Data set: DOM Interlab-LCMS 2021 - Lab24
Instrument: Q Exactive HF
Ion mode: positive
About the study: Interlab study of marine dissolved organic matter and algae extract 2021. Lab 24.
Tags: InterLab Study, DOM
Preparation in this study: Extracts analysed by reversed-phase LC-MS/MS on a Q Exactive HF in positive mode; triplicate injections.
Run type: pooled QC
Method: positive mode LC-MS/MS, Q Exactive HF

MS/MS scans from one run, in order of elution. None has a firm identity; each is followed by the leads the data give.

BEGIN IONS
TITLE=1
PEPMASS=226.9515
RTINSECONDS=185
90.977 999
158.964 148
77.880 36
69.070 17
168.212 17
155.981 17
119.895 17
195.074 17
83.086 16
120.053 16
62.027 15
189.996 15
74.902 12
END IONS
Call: Reads as salt cluster ion (C3HO4F3Na3+). (p = 0.97)

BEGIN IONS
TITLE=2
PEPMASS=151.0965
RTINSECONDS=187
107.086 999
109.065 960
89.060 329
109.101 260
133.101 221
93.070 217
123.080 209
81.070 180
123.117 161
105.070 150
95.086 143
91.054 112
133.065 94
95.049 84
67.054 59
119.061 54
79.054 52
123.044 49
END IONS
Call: Likely formula C6H14O4 ([M+H]+, ion C6H15O4+). Much of the strong signal is not assigned to this ion.

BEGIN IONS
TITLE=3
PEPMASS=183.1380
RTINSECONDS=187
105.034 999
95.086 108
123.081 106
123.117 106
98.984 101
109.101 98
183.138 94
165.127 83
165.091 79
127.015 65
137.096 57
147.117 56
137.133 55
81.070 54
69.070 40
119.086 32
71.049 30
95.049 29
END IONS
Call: Likely formula C11H18O2 ([M+H]+, ion C11H19O2+). Much of the strong signal is not assigned to this ion.

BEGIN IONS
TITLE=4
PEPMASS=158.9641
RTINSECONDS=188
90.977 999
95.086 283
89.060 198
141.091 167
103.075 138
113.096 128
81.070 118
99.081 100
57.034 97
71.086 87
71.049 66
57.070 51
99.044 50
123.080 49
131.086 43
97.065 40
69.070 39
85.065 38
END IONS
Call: No annotation.

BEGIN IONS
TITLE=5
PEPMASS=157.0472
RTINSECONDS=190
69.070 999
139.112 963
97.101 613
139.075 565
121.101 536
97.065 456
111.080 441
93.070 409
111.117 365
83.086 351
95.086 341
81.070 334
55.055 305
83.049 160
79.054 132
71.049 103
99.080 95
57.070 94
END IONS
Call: Tentative composition C5H10NaO4+. Much of the strong signal is not assigned to this ion.

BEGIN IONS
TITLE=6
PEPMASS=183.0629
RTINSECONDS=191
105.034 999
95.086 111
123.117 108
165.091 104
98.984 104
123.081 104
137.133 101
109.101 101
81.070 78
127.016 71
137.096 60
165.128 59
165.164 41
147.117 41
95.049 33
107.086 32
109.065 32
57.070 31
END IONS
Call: Tentative composition C7H12NaO4+. (p = 0.73).
Peak formulas, by exact mass: m/z 81.070 C6H9+ loss of CH3NaO4; m/z 105.034 C7H5O+ loss of H7NaO3
Ranked candidates for C7H12O4 [M+Na]+: 3,3-Dimethylglutaric acid, CC(C)(CC(=O)O)CC(=O)O, p=8%; 2,2-dimethylglutaric acid, CC(C)(CCC(=O)O)C(=O)O, p=6%; none of these, p=86%

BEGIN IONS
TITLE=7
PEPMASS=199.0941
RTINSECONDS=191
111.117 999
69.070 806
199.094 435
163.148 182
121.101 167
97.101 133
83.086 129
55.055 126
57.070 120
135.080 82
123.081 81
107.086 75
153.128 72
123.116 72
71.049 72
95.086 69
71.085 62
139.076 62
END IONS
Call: Tentative composition C8H16NaO4+. (p = 0.77).
Peak formulas, by exact mass: m/z 55.055 C4H7+ loss of C4H9NaO4; m/z 57.070 C4H9+ loss of C4H7NaO4; m/z 69.070 C5H9+ loss of C3H7NaO4; m/z 71.049 C4H7O+ loss of C4H9NaO3; m/z 71.085 C5H11+ loss of C3H5NaO4; m/z 83.086 C6H11+ loss of C2H5NaO4; m/z 95.086 C7H11+ loss of CH5NaO4; m/z 97.101 C7H13+ loss of CH3NaO4; m/z 107.086 C8H11+ loss of H5NaO4; m/z 123.081 C8H11O+ loss of H5NaO3; m/z 139.076 C8H11O2+ loss of H5NaO2; m/z 199.094 precursor

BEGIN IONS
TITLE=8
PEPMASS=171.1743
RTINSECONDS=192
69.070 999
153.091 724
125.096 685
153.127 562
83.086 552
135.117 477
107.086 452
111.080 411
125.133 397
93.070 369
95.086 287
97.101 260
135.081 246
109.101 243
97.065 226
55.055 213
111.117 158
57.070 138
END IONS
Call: Likely formula C11H22O ([M+H]+, ion C11H23O+).

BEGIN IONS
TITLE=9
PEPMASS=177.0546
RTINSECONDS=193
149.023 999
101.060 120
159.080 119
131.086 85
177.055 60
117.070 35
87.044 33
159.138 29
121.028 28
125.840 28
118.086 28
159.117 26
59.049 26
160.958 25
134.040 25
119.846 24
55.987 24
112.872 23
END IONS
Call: [M+H-H2O]+ of C10H10O4; a weak lead is Monoethyl phthalate, CCOC(=O)c1ccccc1C(=O)O or something close to it. (p = 0.58).
Peak formulas, by exact mass: m/z 149.023 C8H5O3+ loss of C2H4; m/z 177.055 precursor
Ranked candidates for C10H10O4 [M+H-H2O]+: Monoethyl phthalate, CCOC(=O)c1ccccc1C(=O)O, p=26%; none of these, p=74%

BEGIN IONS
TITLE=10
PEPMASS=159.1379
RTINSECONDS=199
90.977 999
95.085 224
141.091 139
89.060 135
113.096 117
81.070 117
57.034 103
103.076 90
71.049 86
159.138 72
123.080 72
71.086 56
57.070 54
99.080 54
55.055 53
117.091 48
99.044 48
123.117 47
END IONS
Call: Likely formula C9H18O2 ([M+H]+, ion C9H19O2+).

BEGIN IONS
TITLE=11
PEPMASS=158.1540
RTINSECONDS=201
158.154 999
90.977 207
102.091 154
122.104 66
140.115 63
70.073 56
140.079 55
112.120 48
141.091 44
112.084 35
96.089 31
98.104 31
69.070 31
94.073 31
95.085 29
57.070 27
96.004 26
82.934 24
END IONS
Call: Tentative composition C9H20NO+.

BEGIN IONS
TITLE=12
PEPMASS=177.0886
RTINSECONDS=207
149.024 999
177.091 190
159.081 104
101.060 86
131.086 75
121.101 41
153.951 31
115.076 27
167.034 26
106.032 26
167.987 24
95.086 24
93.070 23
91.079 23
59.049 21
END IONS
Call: Ion formula C9H14NaO2+; adduct and structure open. This ion alone may not settle the call. Much of the strong signal is not assigned to this ion.

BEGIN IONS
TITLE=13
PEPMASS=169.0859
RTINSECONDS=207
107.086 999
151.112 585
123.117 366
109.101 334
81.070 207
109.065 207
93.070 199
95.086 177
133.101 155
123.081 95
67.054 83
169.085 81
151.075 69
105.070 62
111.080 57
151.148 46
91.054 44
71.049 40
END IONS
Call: Likely formula C9H12O3 ([M+H]+, ion C9H13O3+). (p = 0.76).
Peak formulas, by exact mass: m/z 67.054 C5H7+ loss of C4H6O3; m/z 71.049 C4H7O+ loss of C5H6O2; m/z 81.070 C6H9+ loss of C3H4O3; m/z 91.054 C7H7+ loss of C2H6O3; m/z 93.070 C7H9+ loss of C2H4O3; m/z 95.086 C7H11+ loss of C2H2O3; m/z 105.070 C8H9+ loss of CH2O2 + H2O; m/z 107.086 C8H11+ loss of CH2O3; m/z 109.065 C7H9O+ loss of C2H4O2; m/z 111.080 C7H11O+ loss of C2H2O2; m/z 123.081 C8H11O+ loss of CH2O2; m/z 151.075 C9H11O2+ loss of H2O; m/z 169.085 precursor

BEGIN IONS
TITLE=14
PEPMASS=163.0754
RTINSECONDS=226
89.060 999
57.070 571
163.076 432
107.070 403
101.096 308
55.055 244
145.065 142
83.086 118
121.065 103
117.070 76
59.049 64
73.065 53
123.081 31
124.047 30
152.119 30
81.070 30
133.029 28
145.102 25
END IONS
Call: Ion formula C10H11O2+; adduct and structure open.

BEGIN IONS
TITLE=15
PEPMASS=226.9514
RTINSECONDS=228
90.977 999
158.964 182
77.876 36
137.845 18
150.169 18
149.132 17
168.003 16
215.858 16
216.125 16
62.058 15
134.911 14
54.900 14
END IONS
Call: Reads as salt cluster ion (C3HO4F3Na3+). (p = 0.97)

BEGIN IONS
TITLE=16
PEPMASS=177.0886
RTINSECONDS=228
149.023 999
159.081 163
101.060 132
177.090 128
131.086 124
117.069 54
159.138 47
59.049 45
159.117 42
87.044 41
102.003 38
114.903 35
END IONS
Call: Ion formula C9H14NaO2+; adduct and structure open. This ion alone may not settle the call. Much of the strong signal is not assigned to this ion.

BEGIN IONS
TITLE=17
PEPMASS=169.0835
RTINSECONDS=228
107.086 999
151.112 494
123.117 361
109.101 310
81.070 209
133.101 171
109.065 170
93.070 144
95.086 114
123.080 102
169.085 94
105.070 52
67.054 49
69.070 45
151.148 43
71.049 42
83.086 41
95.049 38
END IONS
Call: No confident match or formula.

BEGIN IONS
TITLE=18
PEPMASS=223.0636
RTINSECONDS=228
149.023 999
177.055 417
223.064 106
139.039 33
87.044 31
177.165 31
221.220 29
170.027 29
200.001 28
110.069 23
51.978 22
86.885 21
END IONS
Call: Reads as calcium adduct ion (CaC10H15O3+). (p = 0.57)

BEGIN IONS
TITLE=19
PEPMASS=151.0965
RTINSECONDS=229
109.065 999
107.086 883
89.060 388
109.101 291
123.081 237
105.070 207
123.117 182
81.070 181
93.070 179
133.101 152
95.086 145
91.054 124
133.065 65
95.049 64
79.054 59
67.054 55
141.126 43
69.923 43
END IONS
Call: Likely formula C6H14O4 ([M+H]+, ion C6H15O4+). Much of the strong signal is not assigned to this ion.

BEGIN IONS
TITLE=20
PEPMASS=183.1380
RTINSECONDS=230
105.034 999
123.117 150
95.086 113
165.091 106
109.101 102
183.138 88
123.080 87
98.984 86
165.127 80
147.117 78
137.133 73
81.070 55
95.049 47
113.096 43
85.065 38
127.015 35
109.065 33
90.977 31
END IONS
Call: Likely formula C11H18O2 ([M+H]+, ion C11H19O2+). Much of the strong signal is not assigned to this ion.

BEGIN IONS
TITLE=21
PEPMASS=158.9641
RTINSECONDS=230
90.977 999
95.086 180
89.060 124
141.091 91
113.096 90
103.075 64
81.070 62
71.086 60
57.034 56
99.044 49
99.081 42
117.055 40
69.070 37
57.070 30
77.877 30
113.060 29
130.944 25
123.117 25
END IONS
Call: Unknown.

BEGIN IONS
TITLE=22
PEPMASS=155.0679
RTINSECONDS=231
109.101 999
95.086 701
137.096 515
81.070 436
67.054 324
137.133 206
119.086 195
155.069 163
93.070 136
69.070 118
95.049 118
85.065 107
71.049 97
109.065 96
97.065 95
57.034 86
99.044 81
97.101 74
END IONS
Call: Tentative composition C6H12NaO3+. Much of the strong signal is not assigned to this ion.

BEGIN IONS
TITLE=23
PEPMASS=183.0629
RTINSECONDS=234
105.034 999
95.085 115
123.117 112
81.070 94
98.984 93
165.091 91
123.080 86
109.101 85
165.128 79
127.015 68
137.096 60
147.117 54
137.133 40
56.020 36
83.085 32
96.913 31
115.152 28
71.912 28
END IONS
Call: Tentative composition C7H12NaO4+. (p = 0.73).
Peak formulas, by exact mass: m/z 81.070 C6H9+ loss of CH3NaO4; m/z 105.034 C7H5O+ loss of H7NaO3
Ranked candidates for C7H12O4 [M+Na]+: 3,3-Dimethylglutaric acid, CC(C)(CC(=O)O)CC(=O)O, p=8%; 2,2-dimethylglutaric acid, CC(C)(CCC(=O)O)C(=O)O, p=6%; none of these, p=86%

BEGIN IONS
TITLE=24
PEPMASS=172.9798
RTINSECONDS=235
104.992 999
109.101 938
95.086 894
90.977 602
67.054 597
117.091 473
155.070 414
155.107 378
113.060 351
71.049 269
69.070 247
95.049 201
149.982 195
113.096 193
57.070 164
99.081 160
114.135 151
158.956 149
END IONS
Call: Reads as salt cluster ion (C3H4O4Na3+). This scan alone may not settle the call. (p = 0.93)

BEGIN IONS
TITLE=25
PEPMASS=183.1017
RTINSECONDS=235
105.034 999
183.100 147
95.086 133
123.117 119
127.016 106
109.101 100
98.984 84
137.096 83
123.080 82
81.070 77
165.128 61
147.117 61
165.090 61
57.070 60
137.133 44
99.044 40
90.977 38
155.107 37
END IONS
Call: Likely formula C10H14O3 ([M+H]+, ion C10H15O3+). (p = 0.80).
Peak formulas, by exact mass: m/z 57.070 C4H9+ loss of C6H6O3; m/z 81.070 C6H9+ loss of C4H6O3; m/z 95.086 C7H11+ loss of C3H4O3; m/z 99.044 C5H7O2+ loss of C5H8O; m/z 105.034 C7H5O+ loss of C3H10O2; m/z 109.101 C8H13+ loss of C2H2O3; m/z 123.080 C8H11O+ loss of C2H4O2; m/z 137.096 C9H13O+ loss of CH2O2; m/z 183.100 precursor
